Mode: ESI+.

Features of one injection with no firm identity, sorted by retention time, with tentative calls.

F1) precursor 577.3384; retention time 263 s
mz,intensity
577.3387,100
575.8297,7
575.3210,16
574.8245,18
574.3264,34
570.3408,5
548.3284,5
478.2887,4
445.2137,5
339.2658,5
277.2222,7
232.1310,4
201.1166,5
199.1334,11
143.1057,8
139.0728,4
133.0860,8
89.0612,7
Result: Best ion formula, uncertain: C32H49O9+. A better scan would help confirm this.

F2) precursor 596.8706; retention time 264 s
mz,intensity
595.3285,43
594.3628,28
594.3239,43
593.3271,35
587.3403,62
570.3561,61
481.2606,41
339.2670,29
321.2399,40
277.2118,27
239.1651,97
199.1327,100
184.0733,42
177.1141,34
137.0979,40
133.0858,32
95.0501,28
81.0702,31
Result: Low-mass fragments fit 133.0858 C6H13O3+, 81.0702 C6H9+.

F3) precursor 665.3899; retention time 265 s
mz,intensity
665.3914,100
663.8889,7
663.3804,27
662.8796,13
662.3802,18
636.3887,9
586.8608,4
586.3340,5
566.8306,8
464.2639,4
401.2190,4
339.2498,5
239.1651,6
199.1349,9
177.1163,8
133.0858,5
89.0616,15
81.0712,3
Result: Best ion formula, uncertain: C36H57O11+.

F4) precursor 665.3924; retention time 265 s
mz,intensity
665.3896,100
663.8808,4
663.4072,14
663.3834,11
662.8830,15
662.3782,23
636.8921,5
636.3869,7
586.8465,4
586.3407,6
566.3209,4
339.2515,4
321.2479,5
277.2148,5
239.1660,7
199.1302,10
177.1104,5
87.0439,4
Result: Low-mass fragments fit 87.0439 C4H7O2+.

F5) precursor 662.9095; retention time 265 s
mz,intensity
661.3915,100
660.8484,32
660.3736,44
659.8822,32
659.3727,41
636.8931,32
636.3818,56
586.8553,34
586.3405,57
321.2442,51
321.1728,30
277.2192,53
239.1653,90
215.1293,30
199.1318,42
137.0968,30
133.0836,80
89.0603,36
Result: Low-mass fragments fit 89.0603 C4H9O2+.

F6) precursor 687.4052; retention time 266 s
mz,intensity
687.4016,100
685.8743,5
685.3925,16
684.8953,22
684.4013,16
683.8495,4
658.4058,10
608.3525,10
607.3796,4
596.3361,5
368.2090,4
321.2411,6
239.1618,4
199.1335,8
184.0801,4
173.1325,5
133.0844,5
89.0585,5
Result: Low-mass fragments fit 173.1325 C13H17+.

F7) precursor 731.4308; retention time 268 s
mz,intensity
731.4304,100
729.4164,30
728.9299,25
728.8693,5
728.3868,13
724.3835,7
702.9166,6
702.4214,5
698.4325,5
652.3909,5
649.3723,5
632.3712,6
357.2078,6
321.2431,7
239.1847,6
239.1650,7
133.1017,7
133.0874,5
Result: Low-mass fragments fit 133.1017 C10H13+.

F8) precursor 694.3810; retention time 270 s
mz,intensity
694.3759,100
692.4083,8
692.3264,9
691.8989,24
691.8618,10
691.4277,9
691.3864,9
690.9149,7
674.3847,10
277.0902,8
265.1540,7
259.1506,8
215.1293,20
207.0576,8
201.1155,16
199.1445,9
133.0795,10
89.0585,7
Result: No annotation.

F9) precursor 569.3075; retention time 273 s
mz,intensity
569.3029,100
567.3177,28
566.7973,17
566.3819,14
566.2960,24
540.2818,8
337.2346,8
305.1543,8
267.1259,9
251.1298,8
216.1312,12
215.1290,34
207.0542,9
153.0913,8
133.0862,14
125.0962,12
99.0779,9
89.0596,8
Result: Low-mass fragments fit 153.0913 C9H13O2+, 133.0862 C6H13O3+, 125.0962 C8H13O+, 89.0596 C4H9O2+.

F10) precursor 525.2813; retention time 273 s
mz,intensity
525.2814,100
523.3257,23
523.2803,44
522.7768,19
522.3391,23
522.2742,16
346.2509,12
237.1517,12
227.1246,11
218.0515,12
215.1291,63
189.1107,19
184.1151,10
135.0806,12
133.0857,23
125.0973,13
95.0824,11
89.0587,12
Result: Low-mass fragments fit 135.0806 C9H11O+, 133.0857 C6H13O3+.

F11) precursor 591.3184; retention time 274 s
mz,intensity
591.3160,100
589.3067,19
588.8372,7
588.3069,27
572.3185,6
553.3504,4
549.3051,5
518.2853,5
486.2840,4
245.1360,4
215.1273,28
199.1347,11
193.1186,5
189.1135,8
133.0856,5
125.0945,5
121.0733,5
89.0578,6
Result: Losses from the precursor: C2H2O to 549.3051. Low-mass fragments fit 133.0856 C6H13O3+.

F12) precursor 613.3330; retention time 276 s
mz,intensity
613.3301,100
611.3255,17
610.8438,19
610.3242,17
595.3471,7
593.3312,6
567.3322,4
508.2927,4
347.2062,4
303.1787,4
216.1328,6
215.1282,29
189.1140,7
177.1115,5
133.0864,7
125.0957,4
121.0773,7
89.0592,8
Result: Low-mass fragments fit 133.0864 C6H13O3+, 125.0957 C8H13O+, 89.0592 C4H9O2+.

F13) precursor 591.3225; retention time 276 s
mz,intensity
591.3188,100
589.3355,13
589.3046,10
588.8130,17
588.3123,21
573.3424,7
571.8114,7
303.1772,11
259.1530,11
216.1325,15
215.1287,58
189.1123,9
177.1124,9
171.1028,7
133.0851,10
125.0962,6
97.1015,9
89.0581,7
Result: Low-mass fragments fit 125.0962 C8H13O+, 97.1015 C7H13+.

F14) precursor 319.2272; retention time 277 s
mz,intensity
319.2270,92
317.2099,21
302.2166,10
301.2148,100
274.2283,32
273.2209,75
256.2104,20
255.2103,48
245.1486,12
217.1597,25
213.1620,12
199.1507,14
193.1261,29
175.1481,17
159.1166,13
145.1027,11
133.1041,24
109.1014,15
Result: Likely formula C20H30O3 ([M+H]+, ion C20H31O3+).
Possible structures for C20H30O3 [M+H]+ (probability): Steviol, C=C1CC23CCC4C(C)(C(=O)O)CCCC4(C)C2CCC1(O)C3, p=0.17; 12-Hydroxyabietic acid, CC(C)C1=CC2=CCC3C(C)(C(=O)O)CCCC3(C)C2CC1O, p=0.04; C=CC1(C)C=C2CCC3C(C)(C(=O)O)CCCC3(C)C2CC1O, p=0.04; other, p=0.75
Peak formulas, by exact mass: 319.2270 = C20H31O3+ (precursor); 301.2148 = C20H29O2+ loss of H2O; 274.2283 = C19H30O+•; 273.2209 = C19H29O+ loss of CH2O2; 255.2103 = C19H27+ loss of CH2O2 + H2O; 175.1481 = C13H19+; 159.1166 = C12H15+; 109.1014 = C8H13+

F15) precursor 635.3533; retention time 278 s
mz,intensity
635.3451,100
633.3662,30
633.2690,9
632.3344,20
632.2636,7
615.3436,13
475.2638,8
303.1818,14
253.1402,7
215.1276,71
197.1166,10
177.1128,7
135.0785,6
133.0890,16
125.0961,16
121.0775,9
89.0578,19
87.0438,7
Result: Low-mass fragments fit 125.0961 C8H13O+, 87.0438 C4H7O2+.

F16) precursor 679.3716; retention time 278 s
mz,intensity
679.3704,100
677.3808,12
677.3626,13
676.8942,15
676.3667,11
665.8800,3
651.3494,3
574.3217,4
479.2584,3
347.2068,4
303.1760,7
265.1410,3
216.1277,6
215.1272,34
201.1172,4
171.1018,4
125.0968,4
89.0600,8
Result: Low-mass fragments fit 171.1018 C9H15O3+, 89.0600 C4H9O2+.

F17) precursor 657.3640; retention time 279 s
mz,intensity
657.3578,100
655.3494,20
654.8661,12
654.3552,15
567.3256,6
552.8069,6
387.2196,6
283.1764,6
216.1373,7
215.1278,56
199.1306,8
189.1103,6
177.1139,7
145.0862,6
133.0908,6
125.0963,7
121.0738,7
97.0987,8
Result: Best ion formula, uncertain: C35H54NaO10+. A better scan would help confirm this.

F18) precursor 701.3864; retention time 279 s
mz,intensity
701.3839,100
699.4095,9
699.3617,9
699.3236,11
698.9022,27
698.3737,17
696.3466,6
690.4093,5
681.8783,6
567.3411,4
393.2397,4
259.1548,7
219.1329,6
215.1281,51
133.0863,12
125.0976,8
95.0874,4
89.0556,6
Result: Low-mass fragments fit 133.0863 C6H13O3+.

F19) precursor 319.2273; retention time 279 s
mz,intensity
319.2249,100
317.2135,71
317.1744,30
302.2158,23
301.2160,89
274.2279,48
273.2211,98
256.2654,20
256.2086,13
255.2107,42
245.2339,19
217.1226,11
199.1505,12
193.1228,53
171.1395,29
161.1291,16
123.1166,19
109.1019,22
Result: Ion formula C20H31O3+; adduct and structure open. A better scan would help confirm this.
Peak formulas, by exact mass: 319.2249 = C20H31O3+ (precursor); 301.2160 = C20H29O2+ loss of H2O; 274.2279 = C19H30O+•; 273.2211 = C19H29O+ loss of CH2O2; 255.2107 = C19H27+ loss of CH2O2 + H2O; 217.1226 = C14H17O2+; 193.1228 = C12H17O2+; 123.1166 = C9H15+; 109.1019 = C8H13+

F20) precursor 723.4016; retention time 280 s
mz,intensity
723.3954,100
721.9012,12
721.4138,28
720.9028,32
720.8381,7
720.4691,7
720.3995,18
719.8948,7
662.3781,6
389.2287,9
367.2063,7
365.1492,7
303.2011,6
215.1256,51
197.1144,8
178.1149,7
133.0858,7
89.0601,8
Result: Low-mass fragments fit 133.0858 C6H13O3+, 89.0601 C4H9O2+.

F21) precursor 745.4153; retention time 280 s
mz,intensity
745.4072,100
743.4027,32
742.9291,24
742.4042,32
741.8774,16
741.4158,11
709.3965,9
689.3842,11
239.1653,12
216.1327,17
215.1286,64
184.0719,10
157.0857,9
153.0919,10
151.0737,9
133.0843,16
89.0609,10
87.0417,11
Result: Low-mass fragments fit 157.0857 C8H13O3+.

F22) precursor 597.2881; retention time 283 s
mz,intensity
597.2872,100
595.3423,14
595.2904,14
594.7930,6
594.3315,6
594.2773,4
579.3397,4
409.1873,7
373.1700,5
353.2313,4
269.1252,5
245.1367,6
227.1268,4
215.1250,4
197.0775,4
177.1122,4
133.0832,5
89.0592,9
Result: Best ion formula, uncertain: C28H46NaO12+. A better scan would help confirm this.

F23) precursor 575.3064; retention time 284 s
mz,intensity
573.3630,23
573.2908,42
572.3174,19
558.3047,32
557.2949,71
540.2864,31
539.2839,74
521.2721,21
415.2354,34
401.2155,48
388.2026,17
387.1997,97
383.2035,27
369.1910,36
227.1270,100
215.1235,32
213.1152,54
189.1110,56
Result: Best ion formula, uncertain: C28H47O12+.
Peak formulas, by exact mass: 558.3047 = C28H46O11+•; 557.2949 = C28H45O11+ loss of H2O; 539.2839 = C28H43O10+ loss of 2 H2O; 521.2721 = C28H41O9+ loss of 3 H2O; 401.2155 = C20H33O8+; 387.1997 = C19H31O8+; 369.1910 = C19H29O7+; 227.1270 = C12H19O4+; 189.1110 = C9H17O4+

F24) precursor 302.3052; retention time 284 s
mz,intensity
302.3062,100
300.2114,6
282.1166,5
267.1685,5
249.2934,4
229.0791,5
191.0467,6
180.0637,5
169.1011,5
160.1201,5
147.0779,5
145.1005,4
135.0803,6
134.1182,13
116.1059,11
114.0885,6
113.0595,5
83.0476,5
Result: Ion formula C18H40NO2+; adduct and structure open.

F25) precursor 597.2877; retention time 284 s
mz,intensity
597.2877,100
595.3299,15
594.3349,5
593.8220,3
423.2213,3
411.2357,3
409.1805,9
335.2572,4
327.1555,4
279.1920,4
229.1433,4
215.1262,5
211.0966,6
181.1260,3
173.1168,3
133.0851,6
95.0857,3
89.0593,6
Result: Best ion formula, uncertain: C28H46NaO12+.
